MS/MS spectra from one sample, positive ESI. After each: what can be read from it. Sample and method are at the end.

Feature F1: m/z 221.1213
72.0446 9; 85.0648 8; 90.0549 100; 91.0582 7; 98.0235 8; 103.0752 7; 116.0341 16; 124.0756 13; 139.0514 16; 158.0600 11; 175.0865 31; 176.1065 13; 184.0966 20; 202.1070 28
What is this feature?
[M+H]+ of C9H17NO5; best candidate, uncertain: pantothenic acid, CC(C)(CO)C(O)C(=O)NCCC(=O)O. What was isolated is the M+1 isotope of that ion. (p = 0.69). RT 33 s.

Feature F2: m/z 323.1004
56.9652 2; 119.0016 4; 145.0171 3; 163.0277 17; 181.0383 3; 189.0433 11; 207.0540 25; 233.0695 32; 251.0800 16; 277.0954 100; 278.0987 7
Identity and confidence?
Reads as metal adduct ion. (p = 0.51). RT 33 s.

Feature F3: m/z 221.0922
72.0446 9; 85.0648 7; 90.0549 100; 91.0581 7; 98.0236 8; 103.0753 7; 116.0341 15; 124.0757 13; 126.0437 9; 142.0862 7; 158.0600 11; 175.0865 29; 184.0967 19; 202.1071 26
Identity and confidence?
Tentative composition C11H13N2O3+. (p = 0.69). RT 30 s.
Chance of each structure for C11H12N2O3 [M+H]+: Oxindolylalanine, NC(CC1C(=O)Nc2ccccc21)C(=O)O (0.15); something else (0.85)
Annotated peaks: 72.0446 C3H6NO+; 85.0648 C5H9O+; 90.0549 C3H8NO2+; 98.0236 C4H4NO2+; 116.0341 C4H6NO3+; 124.0757 C7H10NO+ (C4H3NO2 lost); 158.0600 C10H8NO+ (CH5NO2 lost); 175.0865 C10H11N2O+ (CH2O2 lost)

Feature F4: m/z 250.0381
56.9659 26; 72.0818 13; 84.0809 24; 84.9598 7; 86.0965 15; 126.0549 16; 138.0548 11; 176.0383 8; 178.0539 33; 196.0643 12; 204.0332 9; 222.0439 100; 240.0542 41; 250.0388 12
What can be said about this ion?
Probably not a sample metabolite as such: calcium adduct ion, CaC10H12NO4+. This scan alone may not settle the call. (p = 0.92). RT 30 s.

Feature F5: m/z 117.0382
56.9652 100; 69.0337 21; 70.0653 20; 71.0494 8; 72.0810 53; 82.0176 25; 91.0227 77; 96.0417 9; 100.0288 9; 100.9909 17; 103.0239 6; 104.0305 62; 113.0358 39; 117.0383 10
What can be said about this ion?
Low-mass fragments fit 71.0494 C4H7O+, 69.0337 C4H5O+. No confident formula. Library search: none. RT 30 s.

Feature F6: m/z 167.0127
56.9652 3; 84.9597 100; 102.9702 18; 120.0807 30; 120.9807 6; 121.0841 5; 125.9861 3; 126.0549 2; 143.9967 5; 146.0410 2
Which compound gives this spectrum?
Probably not a sample metabolite as such: calcium adduct ion, CaC5H7N2O2+. (p = 0.86). RT 36 s.

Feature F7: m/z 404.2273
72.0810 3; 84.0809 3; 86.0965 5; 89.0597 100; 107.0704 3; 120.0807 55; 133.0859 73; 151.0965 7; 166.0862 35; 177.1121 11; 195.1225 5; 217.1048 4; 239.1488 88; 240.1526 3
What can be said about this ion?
Formula candidates: C19H34NO8+ 0.83. If C19H34NO8+: assigned ions: 239.1488 C10H23O6+, 195.1225 C8H19O5+, 177.1121 C8H17O4+, 166.0862 C9H12NO2+, 151.0965 C6H15O4+, 89.0597 C4H9O2+. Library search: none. RT 32 s.

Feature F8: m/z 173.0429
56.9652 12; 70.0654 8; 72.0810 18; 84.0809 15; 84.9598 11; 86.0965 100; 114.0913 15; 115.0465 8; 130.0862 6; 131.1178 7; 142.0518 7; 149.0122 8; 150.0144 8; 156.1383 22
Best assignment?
No confident formula. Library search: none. RT 32 s.

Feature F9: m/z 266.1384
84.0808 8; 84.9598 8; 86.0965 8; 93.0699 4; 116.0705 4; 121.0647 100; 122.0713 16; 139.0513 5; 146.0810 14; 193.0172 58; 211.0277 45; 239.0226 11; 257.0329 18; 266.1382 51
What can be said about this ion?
Tentative composition C14H20NO4+. RT 37 s.

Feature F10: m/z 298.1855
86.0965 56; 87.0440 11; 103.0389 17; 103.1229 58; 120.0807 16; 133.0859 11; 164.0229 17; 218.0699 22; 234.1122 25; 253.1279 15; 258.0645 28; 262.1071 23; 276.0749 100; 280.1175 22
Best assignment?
Composition C12H28NO7+; not identified further. This scan alone may not settle the call. Some main peaks are unassigned, so the spectrum may be mixed. RT 31 s.

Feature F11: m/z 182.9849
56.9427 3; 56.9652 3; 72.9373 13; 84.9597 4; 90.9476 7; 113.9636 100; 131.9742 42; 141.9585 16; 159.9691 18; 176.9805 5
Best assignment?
Reads as inorganic or metal-containing ion. (p = 0.80). RT 37 s.

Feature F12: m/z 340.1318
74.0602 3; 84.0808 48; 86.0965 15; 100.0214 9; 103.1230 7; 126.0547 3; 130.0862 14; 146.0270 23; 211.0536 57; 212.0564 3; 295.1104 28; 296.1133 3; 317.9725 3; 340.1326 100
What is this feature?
[M+H]+ of C15H21N3O4S; best candidate, uncertain: CC1(C)SC(CNC(=O)C(N)c2ccc(O)cc2)NC1C(=O)O. Likely class: Carboxylic acids and derivatives. This scan alone may not settle the call. (p = 0.58). RT 36 s.
Chance of each structure for C15H21N3O4S [M+H]+: CC1(C)SC(CNC(=O)C(N)c2ccc(O)cc2)NC1C(=O)O (0.58); something else (0.42)
Annotated peaks: 74.0602 C3H8NO+; 84.0808 C5H10N+; 86.0965 C5H12N+; 100.0214 C4H6NS+; 103.1230 C5H15N2+; 126.0547 C6H8NO2+; 130.0862 C6H12NO2+; 146.0270 C5H8NO2S+; 211.0536 C9H11N2O2S+; 295.1104 C14H19N2O3S+ (CH3NO lost); 340.1326 precursor

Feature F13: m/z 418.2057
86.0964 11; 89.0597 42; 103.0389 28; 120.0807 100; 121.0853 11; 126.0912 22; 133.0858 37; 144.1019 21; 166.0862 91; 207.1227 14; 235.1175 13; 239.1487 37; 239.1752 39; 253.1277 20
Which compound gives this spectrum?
Low-mass fragments fit 144.1019 C7H14NO2+, 126.0912 C7H12NO+, 120.0807 C8H10N+, 103.0389 C4H7O3+, 89.0597 C4H9O2+, 86.0964 C5H12N+. Often a marker: 120.0807 (phenylalanine immonium), 89.0597 (polyethylene glycol unit); isomers are possible. No confident formula. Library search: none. RT 31 s.

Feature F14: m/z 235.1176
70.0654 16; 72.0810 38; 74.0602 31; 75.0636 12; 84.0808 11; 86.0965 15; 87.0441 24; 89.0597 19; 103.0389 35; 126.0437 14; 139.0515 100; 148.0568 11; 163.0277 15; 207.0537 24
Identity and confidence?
Neutral losses: C6H10O4 to 89.0597. Low-mass fragments fit 103.0389 C4H7O3+, 89.0597 C4H9O2+, 87.0441 C4H7O2+, 86.0965 C5H12N+, 84.0808 C5H10N+, 74.0602 C3H8NO+, 72.0810 C4H10N+, 70.0654 C4H8N+. Often a marker: 89.0597 (polyethylene glycol unit), 70.0654 (proline immonium); isomers are possible. No confident formula. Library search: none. RT 32 s.

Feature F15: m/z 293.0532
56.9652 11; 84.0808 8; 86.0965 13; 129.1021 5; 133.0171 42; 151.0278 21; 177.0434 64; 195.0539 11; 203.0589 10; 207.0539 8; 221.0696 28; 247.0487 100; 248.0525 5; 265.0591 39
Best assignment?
Probably not a sample metabolite as such: calcium adduct ion, CaC9H17O8+. (p = 0.74). RT 31 s.

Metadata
Organism or sample type: Homo sapiens
Acquired on: Q Exactive
Study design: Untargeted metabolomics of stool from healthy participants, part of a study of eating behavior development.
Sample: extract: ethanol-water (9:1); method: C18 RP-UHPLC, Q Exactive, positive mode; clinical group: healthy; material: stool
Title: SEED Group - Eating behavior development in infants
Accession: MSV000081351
